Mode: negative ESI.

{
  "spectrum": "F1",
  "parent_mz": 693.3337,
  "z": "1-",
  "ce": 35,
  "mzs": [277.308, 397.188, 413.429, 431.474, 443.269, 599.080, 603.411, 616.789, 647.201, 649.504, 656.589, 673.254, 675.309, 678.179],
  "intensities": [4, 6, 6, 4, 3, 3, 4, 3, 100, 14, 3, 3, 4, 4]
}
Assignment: Ion formula probably C32H53O16-. A better scan would help confirm this. Much of the strong signal is not assigned to this ion. Retention time: 4005 s.

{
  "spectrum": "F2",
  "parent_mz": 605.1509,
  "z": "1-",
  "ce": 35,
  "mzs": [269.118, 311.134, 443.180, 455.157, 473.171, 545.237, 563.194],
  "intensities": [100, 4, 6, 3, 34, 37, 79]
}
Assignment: Ion formula probably C28H29O15-. A better scan would help confirm this. Much of the strong signal is not assigned to this ion. Retention time: 4085 s.

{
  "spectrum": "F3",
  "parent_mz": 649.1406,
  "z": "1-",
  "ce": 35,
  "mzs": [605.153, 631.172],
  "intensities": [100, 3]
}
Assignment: Ion formula probably C29H29O17-. Confidence 0.64. Retention time: 4087 s.
Peak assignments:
605.153 C28H29O15-
Candidates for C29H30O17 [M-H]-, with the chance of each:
Malonylapiin, O=C(O)CC(=O)OCC1OC(Oc2cc(O)c3c(=O)cc(-c4ccc(O)cc4)oc3c2)C(OC2OCC(O)(CO)C2O)C(O)C1O (18%)
Vitexin 6''-O-malonyl 2''-O-xyloside, O=C(O)CC(=O)OCC1OC(c2c(O)cc(O)c3c(=O)cc(-c4ccc(O)cc4)oc23)C(OC2OCC(O)C(O)C2O)C(O)C1O (3%)
not listed (79%)

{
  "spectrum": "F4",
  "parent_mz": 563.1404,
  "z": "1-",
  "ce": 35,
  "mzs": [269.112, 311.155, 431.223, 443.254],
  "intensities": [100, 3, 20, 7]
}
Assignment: Ion formula C26H27O14-; adduct and structure open. A better scan would help confirm this. Much of the strong signal is not assigned to this ion. Retention time: 4107 s.

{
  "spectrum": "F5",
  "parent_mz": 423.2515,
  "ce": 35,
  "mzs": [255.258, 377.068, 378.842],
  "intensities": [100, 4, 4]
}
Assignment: Ion formula probably C20H40O7P-. Much of the strong signal is not assigned to this ion. Retention time: 4114 s.

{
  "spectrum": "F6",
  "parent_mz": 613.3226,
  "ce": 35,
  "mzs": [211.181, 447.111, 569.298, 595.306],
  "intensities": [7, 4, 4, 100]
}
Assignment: Ion formula probably C31H49O12-. A better scan would help confirm this. Retention time: 4166 s.

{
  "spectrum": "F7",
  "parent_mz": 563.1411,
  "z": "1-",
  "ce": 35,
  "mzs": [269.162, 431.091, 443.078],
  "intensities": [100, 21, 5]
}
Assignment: Ion formula C26H27O14-; adduct and structure open. A better scan would help confirm this. Retention time: 4045 s.

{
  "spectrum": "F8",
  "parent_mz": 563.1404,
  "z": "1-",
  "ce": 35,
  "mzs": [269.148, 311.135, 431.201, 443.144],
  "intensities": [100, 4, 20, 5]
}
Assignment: Ion formula C26H27O14-; adduct and structure open. A better scan would help confirm this. Much of the strong signal is not assigned to this ion. Retention time: 4130 s.

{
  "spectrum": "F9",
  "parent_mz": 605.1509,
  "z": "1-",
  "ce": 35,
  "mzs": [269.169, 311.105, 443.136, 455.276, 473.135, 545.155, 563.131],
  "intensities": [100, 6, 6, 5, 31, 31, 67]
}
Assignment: Ion formula probably C28H29O15-. A better scan would help confirm this. Much of the strong signal is not assigned to this ion. Retention time: 4169 s.

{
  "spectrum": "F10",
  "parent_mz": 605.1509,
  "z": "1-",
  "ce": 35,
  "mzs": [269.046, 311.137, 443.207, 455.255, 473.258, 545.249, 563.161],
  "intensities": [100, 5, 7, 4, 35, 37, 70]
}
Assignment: Ion formula probably C28H29O15-. Much of the strong signal is not assigned to this ion. Retention time: 4030 s.

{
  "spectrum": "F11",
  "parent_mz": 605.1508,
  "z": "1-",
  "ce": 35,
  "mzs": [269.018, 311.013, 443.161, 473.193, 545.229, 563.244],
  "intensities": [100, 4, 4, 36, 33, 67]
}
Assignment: Ion formula C28H29O15-; adduct and structure open. A better scan would help confirm this. Much of the strong signal is not assigned to this ion. Retention time: 4053 s.

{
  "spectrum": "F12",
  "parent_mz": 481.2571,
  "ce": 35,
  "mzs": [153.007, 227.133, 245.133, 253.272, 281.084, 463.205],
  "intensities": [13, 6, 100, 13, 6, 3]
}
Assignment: Ion formula probably C22H42O9P-. A better scan would help confirm this. Confidence 0.77. Retention time: 4018 s.
Peak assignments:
245.133 C19H17-

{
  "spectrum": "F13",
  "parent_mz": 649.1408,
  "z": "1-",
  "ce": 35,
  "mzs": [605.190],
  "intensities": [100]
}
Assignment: Ion formula probably C29H29O17-. A better scan would help confirm this. Much of the strong signal is not assigned to this ion. Retention time: 4056 s.

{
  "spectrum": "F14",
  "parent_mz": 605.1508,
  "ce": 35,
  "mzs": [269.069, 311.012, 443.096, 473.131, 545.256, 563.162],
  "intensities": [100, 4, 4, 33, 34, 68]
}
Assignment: Ion formula probably C28H29O15-. A better scan would help confirm this. Retention time: 4138 s.

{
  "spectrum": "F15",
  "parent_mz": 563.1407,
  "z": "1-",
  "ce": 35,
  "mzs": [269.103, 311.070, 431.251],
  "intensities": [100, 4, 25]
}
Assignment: Ion formula probably C26H27O14-. Confidence 0.82. Retention time: 4008 s.
Peak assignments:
269.103 C13H17O6-
Candidates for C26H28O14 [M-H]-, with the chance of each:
Schaftoside, O=c1cc(-c2ccc(O)cc2)oc2c(C3OCC(O)C(O)C3O)c(O)c(C3OC(CO)C(O)C(O)C3O)c(O)c12 (21%)
Apiin, O=c1cc(-c2ccc(O)cc2)oc2cc(OC3OC(CO)C(O)C(O)C3OC3OCC(O)(CO)C3O)cc(O)c12 (5%)
not listed (74%)

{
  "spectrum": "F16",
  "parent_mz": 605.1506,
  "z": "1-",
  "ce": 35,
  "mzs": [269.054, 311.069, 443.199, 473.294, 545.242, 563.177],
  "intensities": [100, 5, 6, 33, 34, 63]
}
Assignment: Ion formula C28H29O15-; adduct and structure open. A better scan would help confirm this. Much of the strong signal is not assigned to this ion. Retention time: 4116 s.

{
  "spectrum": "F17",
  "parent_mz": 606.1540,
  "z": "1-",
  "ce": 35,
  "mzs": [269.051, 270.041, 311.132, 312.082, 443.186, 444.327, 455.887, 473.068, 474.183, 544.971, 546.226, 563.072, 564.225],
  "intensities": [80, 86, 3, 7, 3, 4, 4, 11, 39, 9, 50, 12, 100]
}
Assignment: Ion formula C28H29O15-; adduct and structure open. What was isolated is the M+1 isotope of that ion. Retention time: 4104 s.

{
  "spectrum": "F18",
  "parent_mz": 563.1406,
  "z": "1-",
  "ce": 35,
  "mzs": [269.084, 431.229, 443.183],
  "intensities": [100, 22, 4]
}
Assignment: Ion formula C26H27O14-; adduct and structure open. A better scan would help confirm this. Retention time: 4175 s.

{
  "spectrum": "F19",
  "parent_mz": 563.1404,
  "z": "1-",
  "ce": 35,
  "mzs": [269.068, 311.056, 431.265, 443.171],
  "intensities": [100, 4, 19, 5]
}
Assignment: Ion formula C26H27O14-; adduct and structure open. A better scan would help confirm this. Retention time: 4075 s.

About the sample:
Listed for the study as a whole: Petroselinum crispum, blank sample
Mass spectrometer: LTQ-FT (Thermo Fisher Scientific)
This injection: tissue: shoot; treatment: greenhouse grown, 15N labeled; organism: Petroselinum crispum; cultivar: Paramount
Title: LC-MS analysis of parsley
Accession: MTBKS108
